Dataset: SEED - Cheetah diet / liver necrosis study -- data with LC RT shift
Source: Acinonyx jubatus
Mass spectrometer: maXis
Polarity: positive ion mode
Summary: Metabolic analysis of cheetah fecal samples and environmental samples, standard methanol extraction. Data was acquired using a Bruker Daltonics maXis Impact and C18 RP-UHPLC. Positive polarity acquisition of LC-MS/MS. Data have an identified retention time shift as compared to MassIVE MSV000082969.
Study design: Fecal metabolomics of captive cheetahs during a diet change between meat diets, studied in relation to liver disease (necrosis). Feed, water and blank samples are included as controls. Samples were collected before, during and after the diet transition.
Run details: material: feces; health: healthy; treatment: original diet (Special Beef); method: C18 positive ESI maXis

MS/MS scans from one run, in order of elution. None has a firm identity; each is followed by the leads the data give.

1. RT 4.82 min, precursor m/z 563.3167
pic 563.3164 intensité 999 (C29H48NaO9+ precursor)
pic 561.3392 intensité 62
pic 133.0853 intensité 43 (C6H13O3+)
pic 177.1111 intensité 40 (C8H17O4+)
pic 89.0594 intensité 32 (C4H9O2+)
pic 464.2788 intensité 31
pic 149.1303 intensité 20
pic 357.2746 intensité 20 (C22H38NaO2+)
pic 339.2646 intensité 19
pic 124.0816 intensité 17
pic 126.0219 intensité 16
pic 447.2381 intensité 16 (C23H36NaO7+)
pic 163.1451 intensité 16
pic 465.2710 intensité 15
pic 340.2696 intensité 14
pic 547.3015 intensité 14
pic 166.0897 intensité 14
pic 144.1068 intensité 13
pic 161.1316 intensité 12
Assignment: Ion formula probably C29H48NaO9+. Another ion of the same compound would help confirm this.

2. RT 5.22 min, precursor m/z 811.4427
pic 437.3404 intensité 999 (C30H45O2+)
pic 455.3514 intensité 533 (C30H47O3+)
pic 141.0181 intensité 484 (C6H5O4+)
pic 438.3439 intensité 339
pic 419.3293 intensité 281 (C30H43O+)
pic 456.3527 intensité 234
pic 261.1830 intensité 185 (C17H25O2+)
pic 163.0610 intensité 171 (C6H11O5+)
pic 159.0288 intensité 135 (C6H7O5+)
pic 135.1160 intensité 117 (C10H15+)
pic 145.0493 intensité 115 (C6H9O4+)
pic 205.1582 intensité 114 (C14H21O+)
pic 289.2120 intensité 97
pic 219.1734 intensité 96 (C15H23O+)
pic 203.1789 intensité 91 (C15H23+)
pic 613.3691 intensité 87 (C36H53O8+)
pic 201.1631 intensité 87 (C15H21+)
pic 595.3579 intensité 87
pic 397.3084 intensité 81 (C27H41O2+)
pic 177.1643 intensité 75 (C13H21+)
pic 189.1624 intensité 74 (C14H21+)
pic 175.1469 intensité 71 (C13H19+)
Assignment: [M+H]+ of C42H66O15; a weak lead is CC1(C)CCC2(C(=O)O)CCC3(C)C(=CCC4C5(C)CCC(OC6OC(C(=O)O)C(O)C(O)C6OC6OC(CO)C(O)C(O)C6O)C(C)(CO)C5CCC43C)C2C1 or something close to it.
Ranked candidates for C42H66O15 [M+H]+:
  Azukisaponin III, CC1(C(=O)O)CCC2(C)CCC3(C)C(=CCC4C5(C)CCC(OC6OC(C(=O)O)C(O)C(O)C6OC6OC(CO)C(O)C(O)C6O)C(C)(CO)C5CCC43C)C2C1 0.08
  Spinasaponin B, CC1(C)CCC2(C(=O)O)CCC3(C)C(=CCC4C5(C)CCC(OC6OC(C(=O)O)C(O)C(OC7OC(CO)C(O)C(O)C7O)C6O)C(C)(CO)C5CCC43C)C2C1 0.05
  CC1(C)CCC2(C(=O)O)CCC3(C)C(=CCC4C5(C)CCC(OC6OC(C(=O)O)C(O)C(O)C6OC6OC(CO)C(O)C(O)C6O)C(C)(CO)C5CCC43C)C2C1 0.03
  none of these 0.84

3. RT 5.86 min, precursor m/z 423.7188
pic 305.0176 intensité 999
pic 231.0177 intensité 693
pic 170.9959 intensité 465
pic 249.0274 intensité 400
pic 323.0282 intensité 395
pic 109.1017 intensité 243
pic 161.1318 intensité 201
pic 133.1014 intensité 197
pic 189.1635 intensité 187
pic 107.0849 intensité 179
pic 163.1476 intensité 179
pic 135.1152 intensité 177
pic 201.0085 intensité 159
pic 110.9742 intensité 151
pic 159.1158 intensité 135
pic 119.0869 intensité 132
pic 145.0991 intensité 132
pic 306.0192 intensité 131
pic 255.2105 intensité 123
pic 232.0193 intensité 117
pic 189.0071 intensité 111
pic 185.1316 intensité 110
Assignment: Low-mass fragments fit 133.1014 C10H13+, 109.1017 C8H13+.

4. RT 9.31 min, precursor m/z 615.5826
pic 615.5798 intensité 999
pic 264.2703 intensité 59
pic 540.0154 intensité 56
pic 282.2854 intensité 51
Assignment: Composition C38H76N2NaO2+; not identified further. Another ion of the same compound would help confirm this.
